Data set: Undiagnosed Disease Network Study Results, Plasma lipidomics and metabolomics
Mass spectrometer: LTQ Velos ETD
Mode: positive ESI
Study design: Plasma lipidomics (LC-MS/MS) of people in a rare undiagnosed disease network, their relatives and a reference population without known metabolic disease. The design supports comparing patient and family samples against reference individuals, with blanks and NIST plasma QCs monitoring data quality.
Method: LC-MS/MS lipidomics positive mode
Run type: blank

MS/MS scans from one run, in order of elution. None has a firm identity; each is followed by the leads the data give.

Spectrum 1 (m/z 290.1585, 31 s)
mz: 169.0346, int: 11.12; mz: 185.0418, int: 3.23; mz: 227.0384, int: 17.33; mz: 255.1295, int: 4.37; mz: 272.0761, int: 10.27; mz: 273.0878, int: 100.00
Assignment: Ion formula C13H24NO6+; adduct and structure open. A better scan would help confirm this. Much of the strong signal is not assigned to this ion.

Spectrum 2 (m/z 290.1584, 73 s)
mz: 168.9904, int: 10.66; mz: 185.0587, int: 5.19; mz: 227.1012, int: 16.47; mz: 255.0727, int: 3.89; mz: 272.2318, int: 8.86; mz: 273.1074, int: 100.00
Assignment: Ion formula C13H24NO6+; adduct and structure open. A better scan would help confirm this. Much of the strong signal is not assigned to this ion.

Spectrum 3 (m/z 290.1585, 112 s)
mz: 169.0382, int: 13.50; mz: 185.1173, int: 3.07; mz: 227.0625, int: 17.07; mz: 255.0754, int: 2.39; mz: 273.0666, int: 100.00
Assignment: Ion formula C13H24NO6+; adduct and structure open. A better scan would help confirm this. Much of the strong signal is not assigned to this ion.

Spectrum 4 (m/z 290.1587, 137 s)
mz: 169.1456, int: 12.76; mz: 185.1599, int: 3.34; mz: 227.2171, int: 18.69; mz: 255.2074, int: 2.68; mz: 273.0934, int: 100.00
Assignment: Ion formula C13H24NO6+; adduct and structure open. A better scan would help confirm this. Much of the strong signal is not assigned to this ion.

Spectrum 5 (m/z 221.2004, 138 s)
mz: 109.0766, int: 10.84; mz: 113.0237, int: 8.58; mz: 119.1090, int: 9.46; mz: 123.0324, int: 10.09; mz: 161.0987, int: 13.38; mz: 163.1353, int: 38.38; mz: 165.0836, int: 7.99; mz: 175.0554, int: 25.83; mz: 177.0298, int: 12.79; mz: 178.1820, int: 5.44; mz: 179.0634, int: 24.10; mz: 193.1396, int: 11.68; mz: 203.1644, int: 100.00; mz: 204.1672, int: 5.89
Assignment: Low-mass fragments fit 109.0766 C6H9N2+.

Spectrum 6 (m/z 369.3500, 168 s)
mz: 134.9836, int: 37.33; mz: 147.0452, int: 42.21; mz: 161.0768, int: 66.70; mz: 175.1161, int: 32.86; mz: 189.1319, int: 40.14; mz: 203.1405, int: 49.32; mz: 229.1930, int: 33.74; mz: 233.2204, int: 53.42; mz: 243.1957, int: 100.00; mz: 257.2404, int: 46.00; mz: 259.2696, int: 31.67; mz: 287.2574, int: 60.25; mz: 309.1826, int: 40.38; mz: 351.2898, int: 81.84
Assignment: Unassigned.

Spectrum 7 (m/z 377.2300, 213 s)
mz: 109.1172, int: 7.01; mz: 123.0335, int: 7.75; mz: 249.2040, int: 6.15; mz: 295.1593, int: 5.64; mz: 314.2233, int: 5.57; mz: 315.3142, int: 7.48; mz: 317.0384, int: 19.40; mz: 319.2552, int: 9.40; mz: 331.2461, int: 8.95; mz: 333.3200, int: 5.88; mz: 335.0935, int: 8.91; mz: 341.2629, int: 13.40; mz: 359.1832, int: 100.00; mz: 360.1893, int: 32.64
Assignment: Tentative composition C20H34NaO5+. This ion alone may not settle the call. Much of the strong signal is not assigned to this ion.

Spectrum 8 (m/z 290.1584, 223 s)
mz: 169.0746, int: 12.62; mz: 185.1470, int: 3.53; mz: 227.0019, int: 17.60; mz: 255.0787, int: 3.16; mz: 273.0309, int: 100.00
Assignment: Ion formula C13H24NO6+; adduct and structure open. A better scan would help confirm this. Much of the strong signal is not assigned to this ion.

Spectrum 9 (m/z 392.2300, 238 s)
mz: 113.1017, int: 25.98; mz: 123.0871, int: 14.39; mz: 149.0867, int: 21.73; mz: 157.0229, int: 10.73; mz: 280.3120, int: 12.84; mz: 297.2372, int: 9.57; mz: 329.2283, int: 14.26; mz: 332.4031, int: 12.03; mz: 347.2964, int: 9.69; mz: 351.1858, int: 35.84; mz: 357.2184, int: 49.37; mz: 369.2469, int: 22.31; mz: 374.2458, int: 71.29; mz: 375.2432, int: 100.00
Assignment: Tentative composition C18H34NO8+. A better scan would help confirm this. Much of the strong signal is not assigned to this ion.

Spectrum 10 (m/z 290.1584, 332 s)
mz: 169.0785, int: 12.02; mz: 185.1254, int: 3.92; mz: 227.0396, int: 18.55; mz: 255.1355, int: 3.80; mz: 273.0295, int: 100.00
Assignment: Ion formula C13H24NO6+; adduct and structure open. A better scan would help confirm this. Much of the strong signal is not assigned to this ion.

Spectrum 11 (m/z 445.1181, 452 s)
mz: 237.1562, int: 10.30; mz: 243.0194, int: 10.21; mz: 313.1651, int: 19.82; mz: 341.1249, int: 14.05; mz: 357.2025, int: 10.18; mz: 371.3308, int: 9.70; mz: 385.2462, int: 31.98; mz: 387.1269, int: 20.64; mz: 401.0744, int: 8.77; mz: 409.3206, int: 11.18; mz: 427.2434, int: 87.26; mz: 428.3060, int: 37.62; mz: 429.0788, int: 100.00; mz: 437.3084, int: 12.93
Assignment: Reads as siloxane background ion. A better scan would help confirm this. Confidence 0.93.

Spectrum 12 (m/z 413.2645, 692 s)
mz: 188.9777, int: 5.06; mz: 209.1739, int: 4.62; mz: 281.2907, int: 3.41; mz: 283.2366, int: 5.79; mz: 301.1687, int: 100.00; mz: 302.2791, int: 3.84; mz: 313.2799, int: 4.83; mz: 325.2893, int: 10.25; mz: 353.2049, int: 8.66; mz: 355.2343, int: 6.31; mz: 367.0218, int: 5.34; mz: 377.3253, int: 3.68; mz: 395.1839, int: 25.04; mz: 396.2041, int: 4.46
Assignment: Tentative composition C24H38NaO4+. A better scan would help confirm this.

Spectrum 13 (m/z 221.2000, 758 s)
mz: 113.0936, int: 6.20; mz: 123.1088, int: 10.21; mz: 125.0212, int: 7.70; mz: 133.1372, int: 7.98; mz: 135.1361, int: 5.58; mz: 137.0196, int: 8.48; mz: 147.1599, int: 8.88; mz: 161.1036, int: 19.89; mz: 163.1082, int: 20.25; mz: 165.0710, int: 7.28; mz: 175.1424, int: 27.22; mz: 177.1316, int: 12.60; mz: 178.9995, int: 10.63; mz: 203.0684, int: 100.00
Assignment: Unknown.

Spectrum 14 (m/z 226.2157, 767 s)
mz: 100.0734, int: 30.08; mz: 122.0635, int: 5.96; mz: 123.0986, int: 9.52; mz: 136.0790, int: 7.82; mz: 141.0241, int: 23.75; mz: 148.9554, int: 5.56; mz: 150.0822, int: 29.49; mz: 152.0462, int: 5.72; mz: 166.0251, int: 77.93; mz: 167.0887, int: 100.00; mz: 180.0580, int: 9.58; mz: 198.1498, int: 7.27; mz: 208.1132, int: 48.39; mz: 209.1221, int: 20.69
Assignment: Tentative composition C14H28NO+. Much of the strong signal is not assigned to this ion.

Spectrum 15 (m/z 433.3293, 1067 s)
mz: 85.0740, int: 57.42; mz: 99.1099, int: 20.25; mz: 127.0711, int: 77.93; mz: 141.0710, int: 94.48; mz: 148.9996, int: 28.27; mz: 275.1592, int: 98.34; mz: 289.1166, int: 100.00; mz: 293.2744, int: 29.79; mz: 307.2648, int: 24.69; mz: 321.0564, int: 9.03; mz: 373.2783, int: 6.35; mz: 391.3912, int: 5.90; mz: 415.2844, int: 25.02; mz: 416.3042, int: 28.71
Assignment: Tentative composition C27H45O4+. A better scan would help confirm this. Much of the strong signal is not assigned to this ion.

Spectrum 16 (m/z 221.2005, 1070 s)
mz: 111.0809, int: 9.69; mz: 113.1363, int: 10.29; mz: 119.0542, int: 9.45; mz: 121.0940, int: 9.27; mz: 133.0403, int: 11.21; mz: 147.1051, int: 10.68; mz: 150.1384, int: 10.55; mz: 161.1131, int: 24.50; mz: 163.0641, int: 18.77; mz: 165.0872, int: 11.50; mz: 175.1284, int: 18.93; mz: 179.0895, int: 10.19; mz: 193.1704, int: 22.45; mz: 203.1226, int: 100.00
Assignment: Neutral losses: C2H4 to 193.1704.

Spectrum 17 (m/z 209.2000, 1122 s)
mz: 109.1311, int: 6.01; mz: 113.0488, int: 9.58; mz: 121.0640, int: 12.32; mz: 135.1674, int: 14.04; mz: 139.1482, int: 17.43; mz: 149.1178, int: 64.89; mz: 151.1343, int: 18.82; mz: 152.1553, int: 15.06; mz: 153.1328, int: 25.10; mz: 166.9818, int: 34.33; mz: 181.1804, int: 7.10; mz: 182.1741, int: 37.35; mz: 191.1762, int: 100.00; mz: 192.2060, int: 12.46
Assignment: Low-mass fragments fit 139.1482 C10H19+.

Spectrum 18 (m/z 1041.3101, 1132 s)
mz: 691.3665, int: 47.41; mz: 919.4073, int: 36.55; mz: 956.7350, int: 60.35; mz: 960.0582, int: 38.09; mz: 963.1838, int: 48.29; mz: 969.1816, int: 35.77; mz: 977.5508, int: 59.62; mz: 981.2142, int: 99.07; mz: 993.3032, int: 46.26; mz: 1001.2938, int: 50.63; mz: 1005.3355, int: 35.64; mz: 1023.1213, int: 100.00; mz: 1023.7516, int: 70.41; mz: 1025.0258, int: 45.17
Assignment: Neutral losses: HCl to 1005.3355, CH4S to 993.3032.

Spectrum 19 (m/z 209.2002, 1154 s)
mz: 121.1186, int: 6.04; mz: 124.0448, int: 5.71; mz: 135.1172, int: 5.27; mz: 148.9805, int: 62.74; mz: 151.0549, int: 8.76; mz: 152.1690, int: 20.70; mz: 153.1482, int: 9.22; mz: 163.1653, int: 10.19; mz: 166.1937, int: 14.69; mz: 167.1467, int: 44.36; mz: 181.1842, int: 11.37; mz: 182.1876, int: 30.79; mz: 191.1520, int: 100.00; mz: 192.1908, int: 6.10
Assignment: Neutral losses: HNCO to 166.1937. Low-mass fragments fit 135.1172 C10H15+.

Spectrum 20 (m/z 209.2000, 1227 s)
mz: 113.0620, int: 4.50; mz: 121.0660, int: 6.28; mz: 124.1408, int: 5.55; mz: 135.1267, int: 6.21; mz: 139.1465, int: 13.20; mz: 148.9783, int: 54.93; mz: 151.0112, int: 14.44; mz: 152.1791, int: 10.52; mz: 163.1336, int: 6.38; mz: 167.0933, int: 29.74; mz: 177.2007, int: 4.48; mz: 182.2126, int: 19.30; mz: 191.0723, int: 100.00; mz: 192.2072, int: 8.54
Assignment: Unknown.

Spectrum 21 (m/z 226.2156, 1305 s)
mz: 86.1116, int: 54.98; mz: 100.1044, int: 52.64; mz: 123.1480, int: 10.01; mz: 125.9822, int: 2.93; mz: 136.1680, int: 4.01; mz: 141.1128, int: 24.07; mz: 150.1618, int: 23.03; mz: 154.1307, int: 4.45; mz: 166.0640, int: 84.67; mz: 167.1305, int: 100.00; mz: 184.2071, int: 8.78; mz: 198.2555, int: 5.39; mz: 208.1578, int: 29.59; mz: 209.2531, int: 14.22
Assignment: Tentative composition C14H28NO+. Much of the strong signal is not assigned to this ion.

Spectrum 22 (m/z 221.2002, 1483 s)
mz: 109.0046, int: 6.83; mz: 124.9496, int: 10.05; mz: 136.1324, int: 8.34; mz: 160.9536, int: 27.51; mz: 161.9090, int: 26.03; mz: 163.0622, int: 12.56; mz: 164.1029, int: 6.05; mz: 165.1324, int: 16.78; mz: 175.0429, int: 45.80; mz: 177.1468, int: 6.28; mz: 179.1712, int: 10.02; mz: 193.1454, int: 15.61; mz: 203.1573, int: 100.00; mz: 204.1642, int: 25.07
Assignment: Tentative composition C14H25N2+. A better scan would help confirm this. Much of the strong signal is not assigned to this ion.

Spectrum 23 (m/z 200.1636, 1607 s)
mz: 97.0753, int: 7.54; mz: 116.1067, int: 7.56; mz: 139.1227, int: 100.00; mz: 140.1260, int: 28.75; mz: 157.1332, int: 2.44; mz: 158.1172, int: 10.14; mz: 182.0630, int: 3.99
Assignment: Tentative composition C11H22NO2+. The call may need more than this one scan.

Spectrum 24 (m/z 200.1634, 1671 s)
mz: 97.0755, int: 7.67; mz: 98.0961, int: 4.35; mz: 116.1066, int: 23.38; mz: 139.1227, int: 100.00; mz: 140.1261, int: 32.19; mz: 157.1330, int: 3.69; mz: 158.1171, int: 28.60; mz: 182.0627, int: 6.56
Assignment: Tentative composition C11H22NO2+. The call may need more than this one scan.

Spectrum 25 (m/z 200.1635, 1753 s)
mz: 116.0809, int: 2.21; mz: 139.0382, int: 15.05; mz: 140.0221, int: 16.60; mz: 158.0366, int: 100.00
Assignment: Tentative composition C11H22NO2+. Much of the strong signal is not assigned to this ion.
